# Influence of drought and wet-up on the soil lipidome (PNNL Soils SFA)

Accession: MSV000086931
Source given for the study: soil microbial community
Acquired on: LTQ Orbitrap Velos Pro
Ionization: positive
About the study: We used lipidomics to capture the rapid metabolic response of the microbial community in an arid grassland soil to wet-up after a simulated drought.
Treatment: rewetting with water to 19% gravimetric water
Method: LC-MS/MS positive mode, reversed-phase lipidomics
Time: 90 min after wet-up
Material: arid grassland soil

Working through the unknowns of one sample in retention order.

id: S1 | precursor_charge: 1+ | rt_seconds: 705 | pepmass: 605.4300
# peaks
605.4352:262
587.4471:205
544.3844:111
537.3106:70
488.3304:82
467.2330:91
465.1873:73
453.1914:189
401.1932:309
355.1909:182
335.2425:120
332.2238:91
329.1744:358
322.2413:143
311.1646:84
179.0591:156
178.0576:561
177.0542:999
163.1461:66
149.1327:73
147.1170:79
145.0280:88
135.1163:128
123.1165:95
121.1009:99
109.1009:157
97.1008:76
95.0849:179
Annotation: Fragments with one fitting formula: 149.1327 C11H17+, 147.1170 C11H15+, 135.1163 C10H15+, 123.1165 C9H15+, 121.1009 C9H13+, 109.1009 C8H13+, 97.1008 C7H13+, 95.0849 C7H11+.

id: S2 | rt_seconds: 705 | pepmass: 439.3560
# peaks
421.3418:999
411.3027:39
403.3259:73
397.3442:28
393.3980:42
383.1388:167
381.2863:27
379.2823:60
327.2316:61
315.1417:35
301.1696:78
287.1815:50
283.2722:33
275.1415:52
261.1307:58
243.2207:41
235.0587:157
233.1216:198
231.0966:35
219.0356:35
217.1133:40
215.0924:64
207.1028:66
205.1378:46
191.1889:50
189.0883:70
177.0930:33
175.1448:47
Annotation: Ion formula probably C30H47O2+.

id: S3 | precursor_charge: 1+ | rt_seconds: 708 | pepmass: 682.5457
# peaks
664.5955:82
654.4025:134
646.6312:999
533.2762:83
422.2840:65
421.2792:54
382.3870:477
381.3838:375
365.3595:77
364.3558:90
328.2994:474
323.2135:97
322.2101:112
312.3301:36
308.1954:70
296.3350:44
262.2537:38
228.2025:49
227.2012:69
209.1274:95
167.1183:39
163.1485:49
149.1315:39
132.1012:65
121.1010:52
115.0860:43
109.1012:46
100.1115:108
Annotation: Ion formula probably C37H72N5O6+. Another ion of the same compound would help confirm this.

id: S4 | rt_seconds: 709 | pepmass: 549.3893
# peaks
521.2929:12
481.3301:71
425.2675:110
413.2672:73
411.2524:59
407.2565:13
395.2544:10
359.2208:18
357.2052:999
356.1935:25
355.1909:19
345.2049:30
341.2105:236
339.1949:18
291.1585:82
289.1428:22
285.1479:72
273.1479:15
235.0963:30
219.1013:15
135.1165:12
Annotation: Ion formula probably C36H53O4+. (p = 0.79).
Fragment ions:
  481.3301 C31H45O4+ (loss of C5H8)
  425.2675 C27H37O4+
  413.2672 C26H37O4+
  411.2524 C26H35O4+
  357.2052 C22H29O4+
  341.2105 C22H29O3+
  291.1585 C17H23O4+
  285.1479 C18H21O3+

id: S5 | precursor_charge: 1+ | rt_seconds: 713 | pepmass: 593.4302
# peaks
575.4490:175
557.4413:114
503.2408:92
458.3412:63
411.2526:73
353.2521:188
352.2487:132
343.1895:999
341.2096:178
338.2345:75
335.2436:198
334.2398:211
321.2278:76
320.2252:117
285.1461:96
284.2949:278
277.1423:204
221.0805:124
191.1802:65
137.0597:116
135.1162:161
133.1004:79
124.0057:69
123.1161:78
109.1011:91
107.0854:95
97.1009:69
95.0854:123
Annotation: Tentative formulas, best first: C37H57N2O4+ (score 0.16, explains 78%). Fragments with one fitting formula: 135.1162 C10H15+, 133.1004 C10H13+, 123.1161 C9H15+, 109.1011 C8H13+, 107.0854 C8H11+, 97.1009 C7H13+, 95.0854 C7H11+.

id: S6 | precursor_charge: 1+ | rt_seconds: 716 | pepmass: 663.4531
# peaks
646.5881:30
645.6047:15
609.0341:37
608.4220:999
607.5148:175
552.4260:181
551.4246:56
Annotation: The ion is C42H64O4P+. A better scan would help confirm this.

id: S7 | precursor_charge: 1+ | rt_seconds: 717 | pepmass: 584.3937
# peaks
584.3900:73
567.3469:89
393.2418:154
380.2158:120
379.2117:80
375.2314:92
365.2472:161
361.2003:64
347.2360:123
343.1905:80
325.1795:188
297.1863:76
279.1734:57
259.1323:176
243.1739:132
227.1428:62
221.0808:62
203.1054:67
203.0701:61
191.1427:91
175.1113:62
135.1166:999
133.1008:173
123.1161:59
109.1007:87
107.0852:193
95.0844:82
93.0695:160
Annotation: Fragments with one fitting formula: 135.1166 C10H15+, 133.1008 C10H13+, 123.1161 C9H15+, 109.1007 C8H13+, 107.0852 C8H11+, 93.0695 C7H9+.

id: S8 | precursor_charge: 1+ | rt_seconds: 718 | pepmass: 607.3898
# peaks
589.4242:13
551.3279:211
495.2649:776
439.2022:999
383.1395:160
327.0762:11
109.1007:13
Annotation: C38H56O4P+; most likely C38H55O4P as [M+H]+. No structure assigned. Likely class: Organic phosphoric acids and derivatives. (p = 0.88).
Fragment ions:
  551.3279 C34H48O4P+ (loss of C4H8)
  495.2649 C30H40O4P+
  439.2022 C26H32O4P+
  383.1395 C22H24O4P+
Ranked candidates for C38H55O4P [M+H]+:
  16% CC(C)(C)c1ccc(OP(=O)(Oc2ccc(C(C)(C)C)cc2C(C)(C)C)Oc2ccc(C(C)(C)C)cc2C(C)(C)C)cc1 (in silico)
  4% (2-tert-butylphenyl) bis(2,4-ditert-butylphenyl) phosphate, CC(C)(C)c1ccc(OP(=O)(Oc2ccccc2C(C)(C)C)Oc2ccc(C(C)(C)C)cc2C(C)(C)C)c(C(C)(C)C)c1
  80% other

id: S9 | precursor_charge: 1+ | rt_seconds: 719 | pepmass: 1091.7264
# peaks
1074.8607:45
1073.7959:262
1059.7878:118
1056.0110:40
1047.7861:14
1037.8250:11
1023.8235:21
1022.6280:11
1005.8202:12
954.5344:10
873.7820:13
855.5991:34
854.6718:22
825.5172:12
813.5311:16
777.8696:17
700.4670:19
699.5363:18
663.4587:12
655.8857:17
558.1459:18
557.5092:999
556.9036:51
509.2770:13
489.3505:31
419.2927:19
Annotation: Ion formula probably C70H100NaO8+. Another ion of the same compound would help confirm this.

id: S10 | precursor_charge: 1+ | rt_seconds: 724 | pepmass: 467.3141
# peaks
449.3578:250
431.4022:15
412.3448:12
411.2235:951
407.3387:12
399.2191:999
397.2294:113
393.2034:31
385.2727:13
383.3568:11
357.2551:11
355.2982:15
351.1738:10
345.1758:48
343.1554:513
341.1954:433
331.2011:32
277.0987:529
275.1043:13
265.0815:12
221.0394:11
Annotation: Ion formula probably C30H43O4+. A better scan would help confirm this. Some main peaks are unassigned, so the spectrum may be mixed.

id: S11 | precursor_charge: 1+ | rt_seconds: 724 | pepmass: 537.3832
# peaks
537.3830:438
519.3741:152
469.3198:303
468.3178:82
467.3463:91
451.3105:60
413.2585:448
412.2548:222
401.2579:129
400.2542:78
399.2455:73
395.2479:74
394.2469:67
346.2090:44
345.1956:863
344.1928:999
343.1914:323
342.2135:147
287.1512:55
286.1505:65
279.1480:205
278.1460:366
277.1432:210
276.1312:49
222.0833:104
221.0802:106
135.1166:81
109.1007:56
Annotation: Ion formula probably C35H51O4+. What was isolated is the M+2 isotope of that ion.

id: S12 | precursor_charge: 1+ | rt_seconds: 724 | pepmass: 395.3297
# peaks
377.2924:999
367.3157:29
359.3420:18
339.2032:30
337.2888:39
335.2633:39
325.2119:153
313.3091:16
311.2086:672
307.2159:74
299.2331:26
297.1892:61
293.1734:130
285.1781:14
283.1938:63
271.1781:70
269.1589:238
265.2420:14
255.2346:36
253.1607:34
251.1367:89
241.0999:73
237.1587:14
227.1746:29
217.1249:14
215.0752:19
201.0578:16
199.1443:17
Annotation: The ion is C28H43O+. A better scan would help confirm this. Some main peaks are unassigned, so the spectrum may be mixed.

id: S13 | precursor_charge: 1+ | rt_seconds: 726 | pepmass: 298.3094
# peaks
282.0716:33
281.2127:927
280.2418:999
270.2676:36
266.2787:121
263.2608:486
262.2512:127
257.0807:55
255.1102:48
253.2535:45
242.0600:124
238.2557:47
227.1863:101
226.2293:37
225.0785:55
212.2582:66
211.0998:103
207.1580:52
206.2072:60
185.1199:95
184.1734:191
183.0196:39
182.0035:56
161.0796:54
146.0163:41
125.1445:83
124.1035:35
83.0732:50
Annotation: Ion formula probably C19H40NO+.

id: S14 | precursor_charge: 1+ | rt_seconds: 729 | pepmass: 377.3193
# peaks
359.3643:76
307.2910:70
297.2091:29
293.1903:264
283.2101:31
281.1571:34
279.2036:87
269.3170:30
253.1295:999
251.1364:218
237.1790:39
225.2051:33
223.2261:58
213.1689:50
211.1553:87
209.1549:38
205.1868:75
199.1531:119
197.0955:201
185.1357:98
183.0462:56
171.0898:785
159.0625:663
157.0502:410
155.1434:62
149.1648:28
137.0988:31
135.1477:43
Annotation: The ion is C28H41+. A better scan would help confirm this. Some main peaks are unassigned, so the spectrum may be mixed.

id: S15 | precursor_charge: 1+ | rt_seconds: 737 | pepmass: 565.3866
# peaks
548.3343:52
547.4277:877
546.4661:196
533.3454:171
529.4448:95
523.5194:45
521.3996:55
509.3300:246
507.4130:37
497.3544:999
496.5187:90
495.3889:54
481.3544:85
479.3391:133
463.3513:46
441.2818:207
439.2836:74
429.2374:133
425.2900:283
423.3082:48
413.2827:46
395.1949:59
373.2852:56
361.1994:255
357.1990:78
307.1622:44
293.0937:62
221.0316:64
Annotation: The ion is C36H53O5+. A better scan would help confirm this. Some main peaks are unassigned, so the spectrum may be mixed.

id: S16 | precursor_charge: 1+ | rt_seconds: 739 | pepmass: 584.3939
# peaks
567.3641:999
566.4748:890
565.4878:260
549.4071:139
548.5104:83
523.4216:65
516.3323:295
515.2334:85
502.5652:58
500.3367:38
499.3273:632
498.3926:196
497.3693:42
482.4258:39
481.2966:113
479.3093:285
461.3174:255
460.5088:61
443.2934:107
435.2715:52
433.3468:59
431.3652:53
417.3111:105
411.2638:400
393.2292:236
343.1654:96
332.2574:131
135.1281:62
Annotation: Precursor loses C5H8 to 516.3323, C3H2O3 to 498.3926.

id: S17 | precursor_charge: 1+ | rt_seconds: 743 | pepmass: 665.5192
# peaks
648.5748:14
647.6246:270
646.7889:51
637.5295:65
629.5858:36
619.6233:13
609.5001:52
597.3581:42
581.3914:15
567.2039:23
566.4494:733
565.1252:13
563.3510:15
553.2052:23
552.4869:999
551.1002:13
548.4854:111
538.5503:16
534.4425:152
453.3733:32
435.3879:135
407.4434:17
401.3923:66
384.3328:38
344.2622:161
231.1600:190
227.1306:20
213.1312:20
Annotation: C37H69N4O6+; most likely C37H68N4O6 as [M+H]+. No structure assigned. A better scan would help confirm this. (p = 0.80).
Fragment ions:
  566.4494 C32H60N3O5+ (loss of C5H9NO)
  552.4869 C36H62N3O+
  548.4854 C31H66NO6+
  534.4425 C35H56N3O+
  435.3879 C22H51N4O4+
  231.1600 C13H19N4+

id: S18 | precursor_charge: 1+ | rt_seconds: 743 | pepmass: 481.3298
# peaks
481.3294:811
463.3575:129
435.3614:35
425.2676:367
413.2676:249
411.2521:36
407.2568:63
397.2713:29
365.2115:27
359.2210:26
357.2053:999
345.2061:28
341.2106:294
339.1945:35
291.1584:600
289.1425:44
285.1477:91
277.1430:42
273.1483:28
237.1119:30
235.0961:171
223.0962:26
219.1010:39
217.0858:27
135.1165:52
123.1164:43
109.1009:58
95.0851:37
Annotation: Ion formula probably C31H45O4+. (p = 0.88).
Fragment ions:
  481.3294 precursor
  425.2676 C27H37O4+ (loss of C4H8)
  413.2676 C26H37O4+ (loss of C5H8)
  407.2568 C27H35O3+ (loss of C4H10O)
  357.2053 C22H29O4+
  341.2106 C22H29O3+
  291.1584 C17H23O4+
  289.1425 C17H21O4+
  285.1477 C18H21O3+
  277.1430 C16H21O4+
  235.0961 C13H15O4+
  135.1165 C10H15+
  123.1164 C9H15+
  109.1009 C8H13+

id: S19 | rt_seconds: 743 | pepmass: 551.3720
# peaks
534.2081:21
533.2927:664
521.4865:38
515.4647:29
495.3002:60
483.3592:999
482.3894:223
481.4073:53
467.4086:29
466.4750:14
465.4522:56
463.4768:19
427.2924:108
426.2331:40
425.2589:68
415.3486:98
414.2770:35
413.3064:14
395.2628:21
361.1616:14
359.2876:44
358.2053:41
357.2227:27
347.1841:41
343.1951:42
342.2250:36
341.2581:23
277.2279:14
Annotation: Ion formula probably C35H51O5+. Another ion of the same compound would help confirm this.
